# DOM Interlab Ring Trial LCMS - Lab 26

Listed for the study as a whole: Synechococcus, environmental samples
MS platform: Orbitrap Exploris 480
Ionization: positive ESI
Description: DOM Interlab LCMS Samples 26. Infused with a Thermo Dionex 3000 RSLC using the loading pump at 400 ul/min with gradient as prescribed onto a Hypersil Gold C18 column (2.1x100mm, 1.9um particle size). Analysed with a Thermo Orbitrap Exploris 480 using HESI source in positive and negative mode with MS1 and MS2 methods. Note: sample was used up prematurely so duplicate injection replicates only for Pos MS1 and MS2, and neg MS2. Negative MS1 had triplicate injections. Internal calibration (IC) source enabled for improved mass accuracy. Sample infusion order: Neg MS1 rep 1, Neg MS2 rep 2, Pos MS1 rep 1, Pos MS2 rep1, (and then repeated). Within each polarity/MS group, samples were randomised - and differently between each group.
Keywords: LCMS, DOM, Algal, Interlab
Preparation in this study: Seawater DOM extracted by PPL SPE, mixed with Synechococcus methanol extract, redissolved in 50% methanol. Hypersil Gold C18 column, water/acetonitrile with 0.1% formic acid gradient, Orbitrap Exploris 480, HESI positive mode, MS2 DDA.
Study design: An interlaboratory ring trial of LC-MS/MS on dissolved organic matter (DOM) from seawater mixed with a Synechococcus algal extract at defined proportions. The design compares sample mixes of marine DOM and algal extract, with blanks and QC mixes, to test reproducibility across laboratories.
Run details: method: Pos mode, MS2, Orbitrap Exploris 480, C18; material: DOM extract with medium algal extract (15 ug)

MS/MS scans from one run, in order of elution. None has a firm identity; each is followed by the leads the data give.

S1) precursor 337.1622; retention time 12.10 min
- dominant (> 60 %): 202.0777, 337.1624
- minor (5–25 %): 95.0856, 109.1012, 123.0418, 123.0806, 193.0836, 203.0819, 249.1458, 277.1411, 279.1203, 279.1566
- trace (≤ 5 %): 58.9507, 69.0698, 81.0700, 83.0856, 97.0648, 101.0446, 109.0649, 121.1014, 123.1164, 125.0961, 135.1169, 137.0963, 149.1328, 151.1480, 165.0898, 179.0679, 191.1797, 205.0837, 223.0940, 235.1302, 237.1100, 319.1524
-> Ion formula probably C16H26NaO6+.

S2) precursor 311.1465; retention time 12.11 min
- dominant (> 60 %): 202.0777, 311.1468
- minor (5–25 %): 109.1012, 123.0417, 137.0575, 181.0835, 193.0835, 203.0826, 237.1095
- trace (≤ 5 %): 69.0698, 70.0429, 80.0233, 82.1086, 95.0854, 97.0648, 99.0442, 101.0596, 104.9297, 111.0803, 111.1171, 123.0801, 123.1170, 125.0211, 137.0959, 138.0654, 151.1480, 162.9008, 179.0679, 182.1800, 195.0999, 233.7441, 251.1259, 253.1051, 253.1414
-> Ion formula probably C14H24NaO6+.

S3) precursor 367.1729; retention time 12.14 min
- dominant (> 60 %): 202.0777, 367.1729 [precursor]
- major (25–60 %): 123.0416 [C5H8NaO2+], 137.0573 [C6H10NaO2+], 237.1097 [C11H18NaO4+ loss of C6H10O3]
- minor (5–25 %): 121.0624 [C6H10NaO+], 179.0679 [C8H12NaO3+ loss of C9H16O4], 181.0838 [C8H14NaO3+ loss of C9H14O4], 193.0839 [C9H14NaO3+ loss of C8H14O4], 203.0823, 253.1047 [C11H18NaO5+ loss of C6H10O2], 293.1356 [C14H22NaO5+ loss of C3H6O2], 307.1518 [C15H24NaO5+ loss of C2H4O2], 309.1308 [C14H22NaO6+ loss of C3H6O], 309.1681 [C15H26NaO5+ loss of C2H2O2]
- trace (≤ 5 %): 69.0699 [C5H9+], 95.0855 [C7H11+], 109.1013 [C8H13+], 123.0806 [C8H11O+], 125.0209 [C4H6NaO3+], 137.0963 [C9H13O+], 163.0734 [C8H12NaO2+], 164.0808, 177.0888 [C9H14NaO2+ loss of C8H14O5], 191.7750, 195.0624 [C8H12NaO4+ loss of C9H16O3], 195.0993 [C9H16NaO3+ loss of C8H12O4], 209.0783 [C9H14NaO4+ loss of C8H14O3], 223.0940 [C10H16NaO4+ loss of C7H12O3], 235.1312 [C12H20NaO3+ loss of C5H8O4], 249.1105 [C12H18NaO4+ loss of C5H10O3], 253.1408 [C12H22NaO4+ loss of C5H6O3], 265.1417 [C13H22NaO4+ loss of C4H6O3], 279.1577 [C14H24NaO4+ loss of C3H4O3], 307.1881, 331.2634
-> C17H28NaO7+; most likely C17H28O7 as [M+Na]+. No structure assigned. Estimated probability 0.87.

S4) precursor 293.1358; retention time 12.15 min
- dominant (> 60 %): 293.1360 [precursor]
- minor (5–25 %): 202.0777, 235.0940 [C11H16NaO4+ loss of C3H6O], 235.1306 [C12H20NaO3+ loss of C2H2O2]
- trace (≤ 5 %): 95.0854 [C7H11+ loss of C7H11NaO5], 102.9316, 109.1012 [C8H13+ loss of C6H9NaO5], 113.0593 [C6H9O2+ loss of C8H13NaO3], 123.0415 [C5H8NaO2+ loss of C9H14O3], 123.0804 [C8H11O+ loss of C6H11NaO4], 127.9556, 137.0574 [C6H10NaO2+ loss of C8H12O3], 137.0963 [C9H13O+ loss of C5H9NaO4], 153.0533, 163.0733 [C8H12NaO2+ loss of C6H10O3], 177.0037, 177.0889 [C9H14NaO2+ loss of C5H8O3], 179.0681 [C8H12NaO3+ loss of C6H10O2], 191.1051 [C10H16NaO2+ loss of C4H6O3], 202.9376, 203.0825, 205.0839 [C10H14NaO3+ loss of C4H8O2], 205.1563 [C12H22NaO+ loss of C2O4], 228.0028, 233.1147 [C12H18NaO3+ loss of C2H4O2], 247.1674, 275.1628, 275.2010
-> Ion formula probably C14H22NaO5+. The call may need more than this one scan. Estimated probability 0.65.

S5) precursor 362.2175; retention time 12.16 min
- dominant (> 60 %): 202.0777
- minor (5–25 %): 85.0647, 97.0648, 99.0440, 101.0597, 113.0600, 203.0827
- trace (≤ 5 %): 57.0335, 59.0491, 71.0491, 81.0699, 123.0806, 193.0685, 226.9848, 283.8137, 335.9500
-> Ion formula probably C17H32NO7+. Another ion of the same compound would help confirm this. Some main peaks are unassigned, so the spectrum may be mixed.

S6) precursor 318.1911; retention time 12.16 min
- dominant (> 60 %): 202.0777
- major (25–60 %): 97.0648 [C6H9O+], 99.0440 [C5H7O2+], 101.0597 [C5H9O2+]
- minor (5–25 %): 95.0858 [C7H11+], 99.0804 [C6H11O+], 109.0649 [C7H9O+], 113.0596 [C6H9O2+], 115.0756 [C6H11O2+], 121.1014 [C9H13+ loss of C6H15NO6], 123.0806 [C8H11O+ loss of C7H17NO5], 125.0964 [C8H13O+ loss of C7H15NO5], 127.0754 [C7H11O2+ loss of C8H17NO4], 137.0961 [C9H13O+ loss of C6H15NO5], 141.0915 [C8H13O2+ loss of C7H15NO4], 143.0703 [C7H11O3+ loss of C8H17NO3], 155.1067 [C9H15O2+ loss of C6H13NO4], 157.0861 [C8H13O3+ loss of C7H15NO3], 169.0860 [C9H13O3+ loss of C6H15NO3], 183.1022 [C10H15O3+ loss of C5H13NO3], 203.0807, 283.1548 [C15H23O5+ loss of H2O + NH3]
- trace (≤ 5 %): 81.0697, 97.1150, 111.0806 [C7H11O+], 139.0765, 153.0913 [C9H13O2+ loss of C6H15NO4], 153.1760, 234.9602, 253.2079, 283.7189
-> Ion formula probably C15H28NO6+. The call may need more than this one scan. Estimated probability 0.82.

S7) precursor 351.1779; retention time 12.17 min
- dominant (> 60 %): 351.1782 [precursor]
- major (25–60 %): 202.0777
- minor (5–25 %): 123.0416 [C5H8NaO2+], 203.0816, 237.1094 [C11H18NaO4+ loss of C6H10O2], 291.1565 [C15H24NaO4+ loss of C2H4O2], 293.1361 [C14H22NaO5+ loss of C3H6O]
- trace (≤ 5 %): 69.0700 [C5H9+], 76.0496, 95.0856 [C7H11+], 97.1014, 101.0597 [C5H9O2+], 107.0855, 109.1013 [C8H13+], 121.0630, 123.0805 [C8H11O+], 123.1170 [C9H15+], 163.0740, 165.0898, 177.0888 [C9H14NaO2+ loss of C8H14O4], 179.0679 [C8H12NaO3+ loss of C9H16O3], 181.0846, 193.0835 [C9H14NaO3+ loss of C8H14O3], 221.1143, 233.1152 [C12H18NaO3+ loss of C5H10O3], 235.0943 [C11H16NaO4+ loss of C6H12O2], 235.1313 [C12H20NaO3+ loss of C5H8O3], 251.1248 [C12H20NaO4+ loss of C5H8O2], 263.1252 [C13H20NaO4+ loss of C4H8O2], 263.1616 [C14H24NaO3+ loss of C3H4O3], 277.1418 [C14H22NaO4+ loss of C3H6O2], 291.1205 [C14H20NaO5+ loss of C3H8O], 293.1721 [C15H26NaO4+ loss of C2H2O2], 305.1363, 333.2425
-> Ion formula probably C17H28NaO6+. Estimated probability 0.51.

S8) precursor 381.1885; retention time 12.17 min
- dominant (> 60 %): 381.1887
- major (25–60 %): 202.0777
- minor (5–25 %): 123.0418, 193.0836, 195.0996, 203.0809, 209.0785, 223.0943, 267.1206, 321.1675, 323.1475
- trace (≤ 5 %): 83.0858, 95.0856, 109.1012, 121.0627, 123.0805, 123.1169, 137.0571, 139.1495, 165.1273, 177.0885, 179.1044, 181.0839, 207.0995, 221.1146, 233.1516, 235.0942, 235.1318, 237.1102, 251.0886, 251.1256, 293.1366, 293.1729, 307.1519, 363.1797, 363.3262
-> C18H30NaO7+; most likely C18H30O7 as [M+Na]+. No structure assigned.

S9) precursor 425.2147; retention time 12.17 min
- dominant (> 60 %): 202.0777
- major (25–60 %): 425.2149 [precursor]
- minor (5–25 %): 123.0417 [C5H8NaO2+], 137.0576 [C6H10NaO2+], 177.0887 [C9H14NaO2+], 179.1041 [C9H16NaO2+], 181.0836 [C8H14NaO3+], 195.0991 [C9H16NaO3+], 203.0822, 237.1098 [C11H18NaO4+ loss of C9H16O4], 295.1520 [C14H24NaO5+ loss of C6H10O3], 365.2312
- trace (≤ 5 %): 77.0500, 109.1016, 123.0807, 149.1325, 151.0740, 179.0681, 183.0625, 193.0837, 197.0787 [C8H14NaO4+], 209.0783, 217.2148, 235.1300 [C12H20NaO3+ loss of C8H14O5], 253.1051, 253.1417, 309.1675, 340.1942, 351.1783 [C17H28NaO6+ loss of C3H6O2], 365.1930
-> C20H34NaO8+; most likely C20H34O8 as [M+Na]+. No structure assigned. A better scan would help confirm this. Estimated probability 0.91.

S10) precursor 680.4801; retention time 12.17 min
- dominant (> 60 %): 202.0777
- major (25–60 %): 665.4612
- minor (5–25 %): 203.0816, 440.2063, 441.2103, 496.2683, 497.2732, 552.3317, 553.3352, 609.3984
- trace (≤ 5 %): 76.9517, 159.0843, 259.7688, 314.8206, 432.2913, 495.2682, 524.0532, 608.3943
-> Ion formula probably C42H67NO4P+. A better scan would help confirm this.

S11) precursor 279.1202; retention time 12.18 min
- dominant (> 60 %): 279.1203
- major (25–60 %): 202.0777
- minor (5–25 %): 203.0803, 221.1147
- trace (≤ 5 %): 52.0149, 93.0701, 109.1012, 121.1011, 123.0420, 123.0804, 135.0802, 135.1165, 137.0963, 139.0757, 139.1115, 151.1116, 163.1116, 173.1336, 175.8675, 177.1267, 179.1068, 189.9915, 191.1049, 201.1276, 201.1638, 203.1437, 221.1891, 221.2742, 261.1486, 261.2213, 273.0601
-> Ion formula probably C13H20NaO5+. Another ion of the same compound would help confirm this.

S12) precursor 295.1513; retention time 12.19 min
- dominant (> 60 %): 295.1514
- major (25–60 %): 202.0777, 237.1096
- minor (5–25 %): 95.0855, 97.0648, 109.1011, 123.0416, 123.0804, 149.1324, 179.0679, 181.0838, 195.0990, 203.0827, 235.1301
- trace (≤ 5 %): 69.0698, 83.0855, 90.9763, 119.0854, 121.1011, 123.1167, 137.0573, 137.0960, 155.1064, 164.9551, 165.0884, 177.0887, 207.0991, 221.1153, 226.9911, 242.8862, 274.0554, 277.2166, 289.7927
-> Probably not a sample metabolite as such: magnesium adduct ion, MgC16H24O2Na+. Estimated probability 0.56.

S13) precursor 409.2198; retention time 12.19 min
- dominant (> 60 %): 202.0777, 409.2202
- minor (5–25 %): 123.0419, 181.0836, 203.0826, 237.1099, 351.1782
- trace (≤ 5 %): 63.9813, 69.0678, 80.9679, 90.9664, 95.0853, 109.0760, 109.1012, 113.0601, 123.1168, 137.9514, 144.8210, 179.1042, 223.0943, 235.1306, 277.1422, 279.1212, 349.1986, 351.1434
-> Ion formula probably C20H34NaO7+. A better scan would help confirm this.

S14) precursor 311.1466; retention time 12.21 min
- dominant (> 60 %): 311.1467 [precursor]
- major (25–60 %): 202.0777
- minor (5–25 %): 83.0855 [C6H11+], 95.0855 [C7H11+], 109.1012 [C8H13+], 123.0417 [C5H8NaO2+ loss of C9H16O4], 123.0804 [C8H11O+ loss of C6H13NaO5], 123.1169 [C9H15+ loss of C5H9NaO6], 137.0571 [C6H10NaO2+ loss of C8H14O4], 181.0838 [C8H14NaO3+ loss of C6H10O3], 193.0837 [C9H14NaO3+ loss of C5H10O3], 195.0995 [C9H16NaO3+ loss of C5H8O3], 203.0818, 237.1093 [C11H18NaO4+ loss of C3H6O2], 251.1260 [C12H20NaO4+ loss of C2H4O2], 253.1050 [C11H18NaO5+ loss of C3H6O], 253.1414 [C12H22NaO4+ loss of C2H2O2]
- trace (≤ 5 %): 57.0699 [C4H9+], 69.0699 [C5H9+], 81.0698 [C6H9+], 97.0648 [C6H9O+], 97.1012 [C7H13+], 111.0805 [C7H11O+], 113.0596 [C6H9O2+ loss of C8H15NaO4], 121.1014 [C9H13+ loss of C5H11NaO6], 124.0494, 135.1166 [C10H15+ loss of C4H9NaO6], 137.0958 [C9H13O+ loss of C5H11NaO5], 179.0681 [C8H12NaO3+ loss of C6H12O3], 187.1491, 207.0996 [C10H16NaO3+ loss of C4H8O3], 221.1163 [C13H17O3+ loss of CH7NaO3], 223.0942 [C10H16NaO4+ loss of C4H8O2], 235.1300 [C12H20NaO3+ loss of C2H4O3], 293.0992, 293.1371
-> Ion formula probably C14H24NaO6+. Estimated probability 0.65.

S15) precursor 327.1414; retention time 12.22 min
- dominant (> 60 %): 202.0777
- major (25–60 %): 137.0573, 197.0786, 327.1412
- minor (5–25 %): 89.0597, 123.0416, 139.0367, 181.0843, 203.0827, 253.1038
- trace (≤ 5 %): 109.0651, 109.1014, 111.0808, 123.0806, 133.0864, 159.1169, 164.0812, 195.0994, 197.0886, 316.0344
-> Ion formula probably C14H24NaO7+.
